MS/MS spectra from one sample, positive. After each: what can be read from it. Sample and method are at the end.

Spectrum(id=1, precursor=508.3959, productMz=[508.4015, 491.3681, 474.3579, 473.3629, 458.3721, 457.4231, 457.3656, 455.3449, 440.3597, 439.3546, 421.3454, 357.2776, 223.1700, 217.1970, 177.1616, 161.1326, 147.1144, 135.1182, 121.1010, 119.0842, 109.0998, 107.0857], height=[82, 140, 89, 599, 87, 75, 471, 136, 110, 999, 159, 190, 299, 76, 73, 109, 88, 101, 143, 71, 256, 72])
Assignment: Losses from the precursor: H2O + NH3 to 473.3629. Fragments: 474.3579 C29H48NO4+, 473.3629 C30H49O4+, 119.0842 C9H11+, 107.0857 C8H11+. Likely formula C30H50O5 ([M+NH4]+, ion C30H54NO5+). Retention time: 5.9 min.

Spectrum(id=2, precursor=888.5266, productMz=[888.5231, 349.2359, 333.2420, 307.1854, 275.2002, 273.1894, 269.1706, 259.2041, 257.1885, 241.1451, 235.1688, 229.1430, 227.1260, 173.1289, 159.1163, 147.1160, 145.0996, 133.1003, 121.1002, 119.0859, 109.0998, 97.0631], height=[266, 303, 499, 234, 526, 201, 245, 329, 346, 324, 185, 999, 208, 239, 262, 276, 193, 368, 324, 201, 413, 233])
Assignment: Low-mass fragments fit 119.0859 C9H11+. Formula: undetermined. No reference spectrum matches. Retention time: 5.9 min.

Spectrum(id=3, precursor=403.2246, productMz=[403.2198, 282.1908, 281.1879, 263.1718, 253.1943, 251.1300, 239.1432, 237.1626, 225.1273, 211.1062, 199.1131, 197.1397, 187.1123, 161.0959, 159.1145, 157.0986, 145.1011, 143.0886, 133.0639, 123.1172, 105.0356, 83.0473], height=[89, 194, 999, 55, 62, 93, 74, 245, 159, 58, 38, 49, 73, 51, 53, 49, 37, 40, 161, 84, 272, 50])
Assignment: Best ion formula, uncertain: C27H31O3+. Retention time: 6.0 min.

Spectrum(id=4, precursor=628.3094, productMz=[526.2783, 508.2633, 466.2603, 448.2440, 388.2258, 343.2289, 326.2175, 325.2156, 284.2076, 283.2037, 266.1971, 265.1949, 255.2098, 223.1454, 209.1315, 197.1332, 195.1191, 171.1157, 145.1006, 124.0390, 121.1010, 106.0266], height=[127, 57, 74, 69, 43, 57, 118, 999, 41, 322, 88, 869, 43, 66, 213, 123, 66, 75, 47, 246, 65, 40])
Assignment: Low-mass fragments fit 171.1157 C13H15+. Formula: undetermined. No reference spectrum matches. Retention time: 6.0 min.

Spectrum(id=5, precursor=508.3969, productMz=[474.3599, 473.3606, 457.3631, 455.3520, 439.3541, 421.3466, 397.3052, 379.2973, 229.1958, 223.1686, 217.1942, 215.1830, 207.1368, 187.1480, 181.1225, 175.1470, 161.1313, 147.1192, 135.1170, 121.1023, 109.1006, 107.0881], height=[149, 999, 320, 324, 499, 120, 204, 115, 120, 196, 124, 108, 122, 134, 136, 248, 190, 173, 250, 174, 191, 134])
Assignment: Losses from the precursor: H2O + NH3 to 473.3606. Likely formula C30H50O5 ([M+NH4]+, ion C30H54NO5+). Retention time: 5.8 min.

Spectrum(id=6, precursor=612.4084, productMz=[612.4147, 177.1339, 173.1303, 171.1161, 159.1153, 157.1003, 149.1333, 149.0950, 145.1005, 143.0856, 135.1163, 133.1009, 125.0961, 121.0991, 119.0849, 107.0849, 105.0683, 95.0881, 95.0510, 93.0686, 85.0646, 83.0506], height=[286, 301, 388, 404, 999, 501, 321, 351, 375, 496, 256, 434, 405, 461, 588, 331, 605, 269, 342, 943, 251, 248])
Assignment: Best ion formula, uncertain: C33H58NO9+. A better scan would help confirm this. Retention time: 6.0 min.

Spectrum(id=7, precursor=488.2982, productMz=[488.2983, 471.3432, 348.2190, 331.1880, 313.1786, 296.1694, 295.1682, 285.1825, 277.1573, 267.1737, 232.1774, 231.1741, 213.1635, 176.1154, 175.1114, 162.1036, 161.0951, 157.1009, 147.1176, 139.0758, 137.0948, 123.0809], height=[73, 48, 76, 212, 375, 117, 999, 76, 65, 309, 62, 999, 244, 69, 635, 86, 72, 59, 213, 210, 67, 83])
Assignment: Likely formula C28H38O6 ([M+NH4]+, ion C28H42NO6+). Retention time: 5.9 min.

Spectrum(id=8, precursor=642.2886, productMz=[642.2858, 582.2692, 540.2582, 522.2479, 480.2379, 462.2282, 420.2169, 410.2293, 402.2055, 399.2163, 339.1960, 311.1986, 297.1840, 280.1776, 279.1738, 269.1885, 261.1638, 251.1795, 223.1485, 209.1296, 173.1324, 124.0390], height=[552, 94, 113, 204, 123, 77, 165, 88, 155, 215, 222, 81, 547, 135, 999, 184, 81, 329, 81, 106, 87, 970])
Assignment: Losses from the precursor: C6H10O5 to 480.2379. Assigned ions: 399.2163 C24H31O5+, 339.1960 C22H27O3+, 297.1840 C20H25O2+, 279.1738 C20H23O+, 251.1795 C19H23+, 124.0390 C6H6NO2+. [M+H]+ of C34H43NO11; a weak lead is C=C1C(OC(C)=O)CC(OC(=O)c2cccnc2)C(C)(C)C=CC(C)C(=O)C2(OC(C)=O)CC(C)C(OC(C)=O)C2C1OC(C)=O or something close to it. Class: Prenol lipids. Retention time: 6.0 min.
Candidates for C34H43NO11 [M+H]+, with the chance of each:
- C=C1C(OC(C)=O)CC(OC(=O)c2cccnc2)C(C)(C)C=CC(C)C(=O)C2(OC(C)=O)CC(C)C(OC(C)=O)C2C1OC(C)=O (0.27)
- C=C1CC(OC(C)=O)C(OC(=O)c2cccnc2)C(C)(C)C=CC(C)C(=O)C2(OC(C)=O)CC(C)C(OC(C)=O)C2C1OC(C)=O (0.07)
- none of these (0.66)

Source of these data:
Source given for the study: eudicotyledons
Instrument: Maxis II q-TOF
Preparation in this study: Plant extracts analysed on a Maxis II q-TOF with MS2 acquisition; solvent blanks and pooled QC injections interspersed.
Dataset: Various plant parts
